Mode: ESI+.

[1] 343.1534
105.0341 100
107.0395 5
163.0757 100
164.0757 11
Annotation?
Main product ions: 163.0757 C10H11O2+, 105.0341 C7H5O+. [M+H]+ of C20H22O5; probably Di(propylene glycol) dibenzoate, CC(COCC(C)OC(=O)c1ccccc1)OC(=O)c1ccccc1 or a near isomer. Likely class: Benzene and substituted derivatives. RT = 8.3 min.
Structure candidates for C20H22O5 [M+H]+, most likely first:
  0.21 Di(propylene glycol) dibenzoate, CC(COCC(C)OC(=O)c1ccccc1)OC(=O)c1ccccc1
  0.10 2-(2-benzoyloxypropoxy)propyl benzoate, CC(COC(=O)c1ccccc1)OCC(C)OC(=O)c1ccccc1
  0.09 3-(3-benzoyloxypropoxy)propyl benzoate, O=C(OCCCOCCCOC(=O)c1ccccc1)c1ccccc1
  0.08 2-(1-benzoyloxypropan-2-yloxy)propyl benzoate, CC(COC(=O)c1ccccc1)OC(C)COC(=O)c1ccccc1
  0.52 something else

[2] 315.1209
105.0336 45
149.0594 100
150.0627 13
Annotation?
Likely Diethylene glycol dibenzoate, O=C(OCCOCCOC(=O)c1ccccc1)c1ccccc1 (C18H18O5, [M+H]+). A better scan would help confirm this. RT = 8.7 min.
Structure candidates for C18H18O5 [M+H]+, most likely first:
  0.81 Diethylene glycol dibenzoate, O=C(OCCOCCOC(=O)c1ccccc1)c1ccccc1
  0.19 something else

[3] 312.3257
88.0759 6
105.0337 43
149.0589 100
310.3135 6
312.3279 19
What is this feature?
The ion is C20H42NO+. A better scan would help confirm this. Some main peaks are unassigned, so the spectrum may be mixed. RT = 8.9 min

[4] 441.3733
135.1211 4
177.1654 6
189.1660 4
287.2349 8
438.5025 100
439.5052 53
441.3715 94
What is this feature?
The ion is C30H49O2+. A better scan would help confirm this. Some main peaks are unassigned, so the spectrum may be mixed. RT = 8.9 min

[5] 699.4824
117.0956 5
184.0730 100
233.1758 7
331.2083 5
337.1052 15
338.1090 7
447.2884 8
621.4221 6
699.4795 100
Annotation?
Candidate ion formulas, none certain: C47H60FN4+ (100% of fragment height). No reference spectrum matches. RT = 9.1 min

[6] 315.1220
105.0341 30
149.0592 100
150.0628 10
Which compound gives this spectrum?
Likely Diethylene glycol dibenzoate, O=C(OCCOCCOC(=O)c1ccccc1)c1ccccc1 (C18H18O5, [M+H]+). A better scan would help confirm this. RT = 9.3 min.
Structure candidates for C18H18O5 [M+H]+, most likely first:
  0.74 Diethylene glycol dibenzoate, O=C(OCCOCCOC(=O)c1ccccc1)c1ccccc1
  0.26 something else

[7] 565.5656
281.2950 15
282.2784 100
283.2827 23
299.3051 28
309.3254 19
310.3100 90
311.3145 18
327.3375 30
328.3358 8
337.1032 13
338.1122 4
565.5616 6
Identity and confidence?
Assigned ions: 310.3100 C20H40NO+, 282.2784 C18H36NO+. [M+H]+ of C36H72N2O2; probably N-[2-(hexadecanoylamino)ethyl]octadecanamide, CCCCCCCCCCCCCCCCCC(=O)NCCNC(=O)CCCCCCCCCCCCCCC or a near isomer. Likely class: Fatty Acyls. RT = 9.3 min.
Structure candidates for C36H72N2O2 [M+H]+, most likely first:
  0.73 N-[2-(hexadecanoylamino)ethyl]octadecanamide, CCCCCCCCCCCCCCCCCC(=O)NCCNC(=O)CCCCCCCCCCCCCCC
  0.27 something else

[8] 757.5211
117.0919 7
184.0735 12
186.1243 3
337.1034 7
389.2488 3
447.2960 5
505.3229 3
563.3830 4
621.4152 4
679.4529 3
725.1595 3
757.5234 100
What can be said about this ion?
Ion formula probably C42H75N2NaO6P+. Another ion of the same compound would help confirm this. RT = 9.4 min

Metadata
Organism or sample type: Homo sapiens
Mass spectrometer: maXis
Preparation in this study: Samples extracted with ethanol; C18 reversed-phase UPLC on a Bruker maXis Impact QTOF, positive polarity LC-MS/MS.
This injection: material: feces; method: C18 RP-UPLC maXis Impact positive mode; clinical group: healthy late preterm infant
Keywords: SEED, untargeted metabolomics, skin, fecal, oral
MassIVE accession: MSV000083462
